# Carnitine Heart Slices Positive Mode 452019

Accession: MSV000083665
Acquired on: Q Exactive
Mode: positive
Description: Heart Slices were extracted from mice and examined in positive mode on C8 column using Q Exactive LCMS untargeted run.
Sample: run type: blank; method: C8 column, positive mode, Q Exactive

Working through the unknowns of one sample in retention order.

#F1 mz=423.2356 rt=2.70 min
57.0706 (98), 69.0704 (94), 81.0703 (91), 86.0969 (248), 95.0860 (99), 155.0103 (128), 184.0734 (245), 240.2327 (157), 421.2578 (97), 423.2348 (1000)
Low-mass fragments fit 95.0860 C7H11+, 86.0969 C5H12N+, 81.0703 C6H9+, 69.0704 C5H9+, 57.0706 C4H9+.

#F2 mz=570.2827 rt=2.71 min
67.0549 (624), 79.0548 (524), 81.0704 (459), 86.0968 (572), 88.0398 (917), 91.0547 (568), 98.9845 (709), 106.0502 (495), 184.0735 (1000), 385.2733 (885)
Likely the lipid LPS 22:6 (C28H44NO9P, [M+H]+). Estimated probability 0.84.
Annotated peaks: 67.0549 C5H7+ | 79.0548 C6H7+ | 81.0704 C6H9+ | 86.0968 C5H12N+ | 88.0398 C3H6NO2+ | 91.0547 C7H7+ | 98.9845 H4O4P+ | 106.0502 C3H8NO3+ | 184.0735 C5H15NO4P+

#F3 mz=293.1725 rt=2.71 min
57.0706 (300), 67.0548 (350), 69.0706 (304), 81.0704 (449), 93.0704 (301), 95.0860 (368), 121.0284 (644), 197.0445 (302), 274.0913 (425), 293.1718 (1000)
Low-mass fragments fit 95.0860 C7H11+, 93.0704 C7H9+, 81.0704 C6H9+, 69.0706 C5H9+, 67.0548 C5H7+, 57.0706 C4H9+.
